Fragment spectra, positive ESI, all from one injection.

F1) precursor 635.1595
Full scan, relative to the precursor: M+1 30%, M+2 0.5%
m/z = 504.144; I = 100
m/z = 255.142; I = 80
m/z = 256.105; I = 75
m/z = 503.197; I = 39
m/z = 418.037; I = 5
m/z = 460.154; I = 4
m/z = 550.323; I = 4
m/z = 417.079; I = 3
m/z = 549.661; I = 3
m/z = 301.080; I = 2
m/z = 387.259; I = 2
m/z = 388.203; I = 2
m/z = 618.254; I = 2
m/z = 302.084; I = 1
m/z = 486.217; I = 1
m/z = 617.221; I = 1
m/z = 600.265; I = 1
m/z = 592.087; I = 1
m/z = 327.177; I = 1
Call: Composition C29H31O16+; not identified further. This scan alone may not settle the call. tR 53.5 min. CE 35.

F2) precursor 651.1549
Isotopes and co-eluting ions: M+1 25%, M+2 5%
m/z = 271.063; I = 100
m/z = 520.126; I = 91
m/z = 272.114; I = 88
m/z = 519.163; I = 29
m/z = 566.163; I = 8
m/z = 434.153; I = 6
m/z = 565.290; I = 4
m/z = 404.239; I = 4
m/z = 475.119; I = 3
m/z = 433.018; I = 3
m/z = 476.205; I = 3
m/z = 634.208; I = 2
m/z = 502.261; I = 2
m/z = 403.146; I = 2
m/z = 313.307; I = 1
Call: Composition C29H31O17+; not identified further. This scan alone may not settle the call. Some main peaks are unassigned, so the spectrum may be mixed. tR 53.5 min. CE 35.

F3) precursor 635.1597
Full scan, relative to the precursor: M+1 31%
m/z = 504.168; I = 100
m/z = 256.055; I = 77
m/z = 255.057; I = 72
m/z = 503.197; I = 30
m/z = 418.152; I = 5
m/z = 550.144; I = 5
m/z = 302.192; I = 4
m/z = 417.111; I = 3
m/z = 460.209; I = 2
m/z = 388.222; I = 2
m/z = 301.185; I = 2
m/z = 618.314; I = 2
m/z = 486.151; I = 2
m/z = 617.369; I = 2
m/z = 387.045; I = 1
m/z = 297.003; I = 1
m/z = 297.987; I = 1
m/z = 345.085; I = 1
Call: Composition C29H31O16+; not identified further. This scan alone may not settle the call. Some main peaks are unassigned, so the spectrum may be mixed. tR 53.5 min. CE 35.

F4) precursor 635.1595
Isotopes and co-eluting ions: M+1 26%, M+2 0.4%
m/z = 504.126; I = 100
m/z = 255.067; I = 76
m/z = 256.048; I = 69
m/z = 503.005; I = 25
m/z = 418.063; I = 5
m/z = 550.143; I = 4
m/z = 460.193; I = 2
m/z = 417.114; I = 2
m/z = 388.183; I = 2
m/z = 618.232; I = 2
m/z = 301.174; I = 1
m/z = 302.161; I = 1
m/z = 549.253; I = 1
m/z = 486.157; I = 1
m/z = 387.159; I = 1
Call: Composition C29H31O16+; not identified further. This scan alone may not settle the call. tR 53.6 min. CE 35.

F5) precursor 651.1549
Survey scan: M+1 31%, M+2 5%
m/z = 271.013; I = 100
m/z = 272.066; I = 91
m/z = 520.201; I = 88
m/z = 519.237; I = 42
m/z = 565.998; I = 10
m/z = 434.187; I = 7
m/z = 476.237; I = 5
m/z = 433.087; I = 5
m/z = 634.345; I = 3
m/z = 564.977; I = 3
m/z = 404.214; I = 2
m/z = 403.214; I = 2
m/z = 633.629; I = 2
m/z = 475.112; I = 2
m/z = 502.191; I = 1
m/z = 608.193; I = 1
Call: Composition C29H31O17+; not identified further. This scan alone may not settle the call. tR 53.6 min. CE 35.

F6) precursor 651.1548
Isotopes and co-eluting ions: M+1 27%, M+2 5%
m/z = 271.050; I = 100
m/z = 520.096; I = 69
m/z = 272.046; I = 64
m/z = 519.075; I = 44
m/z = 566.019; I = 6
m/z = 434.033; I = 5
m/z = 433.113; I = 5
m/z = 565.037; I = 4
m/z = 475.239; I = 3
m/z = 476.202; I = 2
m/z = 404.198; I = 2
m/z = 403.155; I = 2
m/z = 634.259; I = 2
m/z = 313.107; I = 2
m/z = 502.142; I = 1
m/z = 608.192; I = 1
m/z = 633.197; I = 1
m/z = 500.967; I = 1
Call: Composition C29H31O17+; not identified further. This scan alone may not settle the call. tR 53.5 min. CE 35.

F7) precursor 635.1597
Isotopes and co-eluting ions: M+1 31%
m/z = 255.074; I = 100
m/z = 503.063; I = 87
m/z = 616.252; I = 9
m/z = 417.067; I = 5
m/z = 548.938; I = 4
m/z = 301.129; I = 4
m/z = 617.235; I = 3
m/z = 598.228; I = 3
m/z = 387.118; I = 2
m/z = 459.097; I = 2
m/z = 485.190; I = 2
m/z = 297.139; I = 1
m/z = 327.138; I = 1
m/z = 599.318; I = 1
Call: Composition C29H31O16+; not identified further. This scan alone may not settle the call. Some main peaks are unassigned, so the spectrum may be mixed. tR 53.5 min. CE 35.

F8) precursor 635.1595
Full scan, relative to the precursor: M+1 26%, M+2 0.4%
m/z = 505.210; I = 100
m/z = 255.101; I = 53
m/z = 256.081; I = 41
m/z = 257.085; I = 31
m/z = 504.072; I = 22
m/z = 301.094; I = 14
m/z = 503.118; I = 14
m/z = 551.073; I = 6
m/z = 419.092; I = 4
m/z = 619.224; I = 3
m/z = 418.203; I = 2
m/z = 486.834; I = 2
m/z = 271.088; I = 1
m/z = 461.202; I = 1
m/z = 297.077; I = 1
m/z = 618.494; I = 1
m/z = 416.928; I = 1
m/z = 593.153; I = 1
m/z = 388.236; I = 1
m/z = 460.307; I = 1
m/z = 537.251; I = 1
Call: Composition C29H31O16+; not identified further. This scan alone may not settle the call. tR 53.6 min. CE 35.

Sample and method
Listed for the study as a whole: Petroselinum crispum, blank sample
Instrument: LTQ-FT (Thermo Fisher Scientific)
Sample: organism: Petroselinum crispum; treatment: greenhouse grown; tissue: shoot; cultivar: Paramount
Study: LC-MS analysis of parsley
